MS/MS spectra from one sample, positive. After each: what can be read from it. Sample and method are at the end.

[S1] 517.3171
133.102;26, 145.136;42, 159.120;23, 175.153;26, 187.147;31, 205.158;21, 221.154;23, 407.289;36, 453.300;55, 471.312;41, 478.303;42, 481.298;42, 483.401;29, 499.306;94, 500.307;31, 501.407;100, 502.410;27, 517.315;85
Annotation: Composition C30H45O7+; not identified further. Retention time: 5.4 min.

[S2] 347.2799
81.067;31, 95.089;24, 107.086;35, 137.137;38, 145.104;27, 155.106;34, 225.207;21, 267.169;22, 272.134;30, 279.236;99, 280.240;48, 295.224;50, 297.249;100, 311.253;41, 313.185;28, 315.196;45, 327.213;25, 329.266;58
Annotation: Composition C19H39O5+; not identified further. This scan alone may not settle the call. Much of the strong signal is not assigned to this ion. Retention time: 5.5 min.

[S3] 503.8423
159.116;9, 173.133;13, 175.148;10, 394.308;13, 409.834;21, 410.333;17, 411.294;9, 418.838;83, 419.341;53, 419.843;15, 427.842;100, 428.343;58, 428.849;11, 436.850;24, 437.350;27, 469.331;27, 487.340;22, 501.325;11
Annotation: Small ions: 173.133 C13H17+. Retention time: 5.3 min.

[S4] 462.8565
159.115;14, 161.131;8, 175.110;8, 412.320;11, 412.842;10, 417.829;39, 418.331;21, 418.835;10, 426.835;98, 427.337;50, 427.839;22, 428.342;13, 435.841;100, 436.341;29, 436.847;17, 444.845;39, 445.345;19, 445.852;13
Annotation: Precursor loses H2O to 444.845, 2 H2O to 426.835. Retention time: 5.2 min.

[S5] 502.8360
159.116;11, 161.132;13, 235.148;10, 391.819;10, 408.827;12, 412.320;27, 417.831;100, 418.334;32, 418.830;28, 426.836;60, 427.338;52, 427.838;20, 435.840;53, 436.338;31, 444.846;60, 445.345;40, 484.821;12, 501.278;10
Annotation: Small ions: 161.132 C12H17+. Retention time: 5.1 min.

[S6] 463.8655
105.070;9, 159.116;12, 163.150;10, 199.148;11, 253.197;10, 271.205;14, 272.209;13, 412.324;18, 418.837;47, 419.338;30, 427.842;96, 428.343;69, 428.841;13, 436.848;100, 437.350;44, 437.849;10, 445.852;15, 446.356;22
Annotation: Precursor loses 2 H2O to 427.842. Small ions: 105.070 C8H9+. Retention time: 5.6 min.

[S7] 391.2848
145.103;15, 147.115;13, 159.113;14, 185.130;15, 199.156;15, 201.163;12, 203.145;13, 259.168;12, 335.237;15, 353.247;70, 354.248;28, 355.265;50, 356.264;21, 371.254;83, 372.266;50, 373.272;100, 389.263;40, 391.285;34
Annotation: Composition C24H39O4+; not identified further. This scan alone may not settle the call. Retention time: 5.1 min.

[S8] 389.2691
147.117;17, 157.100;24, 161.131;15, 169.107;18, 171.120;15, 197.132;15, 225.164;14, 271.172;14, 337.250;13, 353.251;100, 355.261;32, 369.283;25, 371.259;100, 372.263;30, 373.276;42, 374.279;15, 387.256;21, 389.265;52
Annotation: Precursor loses H2O to 371.259. Small ions: 147.117 C11H15+. Retention time: 5.1 min.

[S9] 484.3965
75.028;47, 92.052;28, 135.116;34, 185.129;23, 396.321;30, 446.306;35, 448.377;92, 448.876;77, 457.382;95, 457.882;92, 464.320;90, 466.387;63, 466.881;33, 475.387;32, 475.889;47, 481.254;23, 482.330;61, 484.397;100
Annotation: Precursor loses H2O to 466.387, 2 H2O to 448.377. Retention time: 5.2 min.

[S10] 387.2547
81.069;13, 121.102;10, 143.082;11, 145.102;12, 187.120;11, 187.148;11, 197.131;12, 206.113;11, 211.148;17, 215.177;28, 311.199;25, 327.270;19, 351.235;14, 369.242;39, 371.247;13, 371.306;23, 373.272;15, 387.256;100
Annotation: Ion formula probably C24H35O4+. Retention time: 5.5 min.

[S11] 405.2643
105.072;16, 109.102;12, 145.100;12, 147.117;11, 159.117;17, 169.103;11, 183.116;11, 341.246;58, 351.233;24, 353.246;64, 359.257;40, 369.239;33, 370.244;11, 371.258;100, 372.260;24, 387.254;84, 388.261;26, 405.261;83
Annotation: Composition C24H37O5+; not identified further. Class: Steroids and steroid derivatives. Retention time: 5.1 min.
Peak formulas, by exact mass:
- 109.102 C8H13+
- 145.100 C11H13+
- 147.117 C11H15+
- 159.117 C12H15+
- 169.103 C13H13+
- 183.116 C14H15+
- 341.246 C23H33O2+ (CH2O2 + H2O lost)
- 351.233 C24H31O2+ (3 H2O lost)
- 359.257 C23H35O3+ (CH2O2 lost)
- 387.254 C24H35O4+ (H2O lost)
- 405.261 C24H37O5+ precursor

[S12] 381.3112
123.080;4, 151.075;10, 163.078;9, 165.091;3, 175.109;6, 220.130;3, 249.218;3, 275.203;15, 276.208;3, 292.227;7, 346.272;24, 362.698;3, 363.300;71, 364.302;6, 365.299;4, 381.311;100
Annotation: Ion formula probably C22H41N2O3+. Retention time: 5.2 min.
Peak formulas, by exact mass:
- 123.080 C8H11O+
- 151.075 C9H11O2+
- 165.091 C10H13O2+
- 249.218 C12H29N2O3+
- 292.227 C18H30NO2+ (C4H11NO lost)
- 346.272 C22H36NO2+ (H2O + NH3 lost)
- 363.300 C22H39N2O2+ (H2O lost)
- 381.311 C22H41N2O3+ precursor

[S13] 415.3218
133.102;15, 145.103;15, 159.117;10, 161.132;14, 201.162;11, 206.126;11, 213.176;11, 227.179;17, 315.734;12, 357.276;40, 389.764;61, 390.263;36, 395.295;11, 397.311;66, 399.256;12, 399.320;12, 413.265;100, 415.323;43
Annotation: Ion formula probably C27H43O3+. Much of the strong signal is not assigned to this ion. Retention time: 5.5 min.

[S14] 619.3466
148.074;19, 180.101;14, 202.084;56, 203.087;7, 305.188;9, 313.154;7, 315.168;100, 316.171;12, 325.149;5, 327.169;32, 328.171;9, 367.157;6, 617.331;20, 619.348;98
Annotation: Tentatively Stercobilinogen, CCC1C(=O)NC(Cc2[nH]c(Cc3[nH]c(CC4NC(=O)C(C)C4CC)c(C)c3CCC(=O)O)c(CCC(=O)O)c2C)C1C (C33H48N4O6, [M+Na]+). Class: Tetrapyrroles and derivatives. Retention time: 5.6 min.
Possible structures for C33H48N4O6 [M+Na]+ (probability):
- Stercobilinogen, CCC1C(=O)NC(Cc2[nH]c(Cc3[nH]c(CC4NC(=O)C(C)C4CC)c(C)c3CCC(=O)O)c(CCC(=O)O)c2C)C1C (68%)
- other (32%)
Peak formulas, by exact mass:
- 148.074 C7H11NNaO+
- 180.101 C10H14NO2+
- 619.348 C33H48N4NaO6+ precursor

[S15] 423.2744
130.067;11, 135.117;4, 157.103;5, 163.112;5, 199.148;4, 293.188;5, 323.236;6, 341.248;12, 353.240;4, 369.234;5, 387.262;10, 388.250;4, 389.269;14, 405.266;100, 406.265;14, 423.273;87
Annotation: Ion formula probably C24H39O6+. Retention time: 5.2 min.
Peak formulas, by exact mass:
- 135.117 C10H15+
- 163.112 C11H15O+
- 199.148 C15H19+
- 293.188 C21H25O+
- 323.236 C23H31O+
- 341.248 C23H33O2+ (CH6O4 lost)
- 405.266 C24H37O5+ (H2O lost)
- 423.273 C24H39O6+ precursor

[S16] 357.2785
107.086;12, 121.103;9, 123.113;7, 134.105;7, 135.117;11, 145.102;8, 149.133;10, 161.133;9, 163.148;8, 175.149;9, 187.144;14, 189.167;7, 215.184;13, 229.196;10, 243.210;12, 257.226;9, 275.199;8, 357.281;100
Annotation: Composition C24H37O2+; not identified further. Retention time: 5.5 min.
Peak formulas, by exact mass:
- 107.086 C8H11+
- 135.117 C10H15+
- 145.102 C11H13+
- 149.133 C11H17+
- 161.133 C12H17+
- 163.148 C12H19+
- 175.149 C13H19+
- 229.196 C17H25+
- 243.210 C18H27+
- 257.226 C19H29+
- 275.199 C18H27O2+ (C6H10 lost)

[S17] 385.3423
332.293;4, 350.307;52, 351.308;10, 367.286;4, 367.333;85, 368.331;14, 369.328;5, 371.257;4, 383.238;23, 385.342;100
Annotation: Ion formula probably C22H45N2O3+. Retention time: 5.3 min.
Peak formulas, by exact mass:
- 332.293 C22H38NO+ (2 H2O + NH3 lost)
- 350.307 C22H40NO2+ (H2O + NH3 lost)
- 367.333 C22H43N2O2+ (H2O lost)
- 385.342 C22H45N2O3+ precursor

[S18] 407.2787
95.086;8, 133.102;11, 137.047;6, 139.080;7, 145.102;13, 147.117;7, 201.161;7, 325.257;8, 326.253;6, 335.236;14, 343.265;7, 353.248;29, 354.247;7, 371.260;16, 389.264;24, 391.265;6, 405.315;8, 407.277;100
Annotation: Composition C24H39O5+; not identified further. Retention time: 5.4 min.

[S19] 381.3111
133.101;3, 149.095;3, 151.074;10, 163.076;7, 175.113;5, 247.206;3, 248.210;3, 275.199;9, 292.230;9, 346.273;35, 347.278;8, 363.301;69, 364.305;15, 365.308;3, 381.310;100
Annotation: Ion formula probably C22H41N2O3+. Retention time: 5.2 min.
Peak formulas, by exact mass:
- 133.101 C10H13+
- 151.074 C9H11O2+
- 163.076 C10H11O2+
- 175.113 C12H15O+
- 247.206 C17H27O+
- 346.273 C22H36NO2+ (H2O + NH3 lost)
- 363.301 C22H39N2O2+ (H2O lost)
- 381.310 C22H41N2O3+ precursor

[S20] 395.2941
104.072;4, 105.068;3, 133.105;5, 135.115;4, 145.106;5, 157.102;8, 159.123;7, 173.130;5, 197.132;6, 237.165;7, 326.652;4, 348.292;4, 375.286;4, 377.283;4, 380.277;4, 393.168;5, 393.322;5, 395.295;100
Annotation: Ion formula probably C27H39O2+. Retention time: 5.4 min.

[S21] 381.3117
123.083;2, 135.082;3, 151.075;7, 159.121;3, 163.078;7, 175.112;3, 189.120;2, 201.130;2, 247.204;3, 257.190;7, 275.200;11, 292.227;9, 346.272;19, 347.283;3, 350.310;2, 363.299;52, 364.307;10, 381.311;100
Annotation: Ion formula probably C22H41N2O3+. Retention time: 5.2 min.
Peak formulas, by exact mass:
- 151.075 C9H11O2+
- 175.112 C12H15O+
- 247.204 C17H27O+
- 292.227 C18H30NO2+ (C4H11NO lost)
- 346.272 C22H36NO2+ (H2O + NH3 lost)
- 363.299 C22H39N2O2+ (H2O lost)
- 381.311 C22H41N2O3+ precursor

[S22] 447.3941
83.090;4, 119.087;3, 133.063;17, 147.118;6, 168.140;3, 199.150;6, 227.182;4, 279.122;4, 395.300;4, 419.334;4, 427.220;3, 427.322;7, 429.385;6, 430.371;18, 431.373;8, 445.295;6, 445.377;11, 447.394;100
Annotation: Ion formula probably C28H51N2O2+. Retention time: 5.5 min.

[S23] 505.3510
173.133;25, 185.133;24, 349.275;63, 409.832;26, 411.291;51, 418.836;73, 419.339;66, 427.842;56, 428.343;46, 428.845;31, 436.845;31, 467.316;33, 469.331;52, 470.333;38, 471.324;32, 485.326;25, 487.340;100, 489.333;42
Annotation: Composition C30H49O6+; not identified further. Retention time: 5.3 min.

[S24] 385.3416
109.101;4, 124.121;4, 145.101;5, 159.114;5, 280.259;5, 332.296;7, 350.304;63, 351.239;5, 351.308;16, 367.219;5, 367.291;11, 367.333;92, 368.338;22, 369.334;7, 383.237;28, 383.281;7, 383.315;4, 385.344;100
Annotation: Ion formula probably C22H45N2O3+. Retention time: 5.3 min.
Peak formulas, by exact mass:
- 109.101 C8H13+
- 145.101 C11H13+
- 159.114 C7H15N2O2+
- 332.296 C22H38NO+ (2 H2O + NH3 lost)
- 350.304 C22H40NO2+ (H2O + NH3 lost)
- 367.333 C22H43N2O2+ (H2O lost)
- 385.344 C22H45N2O3+ precursor

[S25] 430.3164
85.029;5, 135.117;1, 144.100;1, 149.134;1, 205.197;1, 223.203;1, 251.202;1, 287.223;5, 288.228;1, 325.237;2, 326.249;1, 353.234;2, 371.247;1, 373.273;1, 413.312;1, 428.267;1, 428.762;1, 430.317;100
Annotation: Ion C23H44NO6+, likely [M+H]+ of C23H43NO6; structure open. This scan alone may not settle the call. Retention time: 5.3 min.
Peak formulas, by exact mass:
- 85.029 C4H5O2+
- 135.117 C10H15+
- 149.134 C11H17+
- 251.202 C16H27O2+
- 287.223 C16H31O4+
- 325.237 C19H33O4+
- 326.249 C22H32NO+
- 353.234 C20H33O5+ (C3H11NO lost)
- 430.317 C23H44NO6+ precursor

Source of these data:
Species: Mus musculus
Instrument: maXis
Study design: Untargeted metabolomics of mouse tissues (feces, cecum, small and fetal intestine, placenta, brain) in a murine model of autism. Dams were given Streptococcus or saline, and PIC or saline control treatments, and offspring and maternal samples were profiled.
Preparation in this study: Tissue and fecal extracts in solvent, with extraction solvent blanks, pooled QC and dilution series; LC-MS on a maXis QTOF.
Material: cecum
Treatment: Streptococcus with PIC
Study: CalTech murine model autism study
Repository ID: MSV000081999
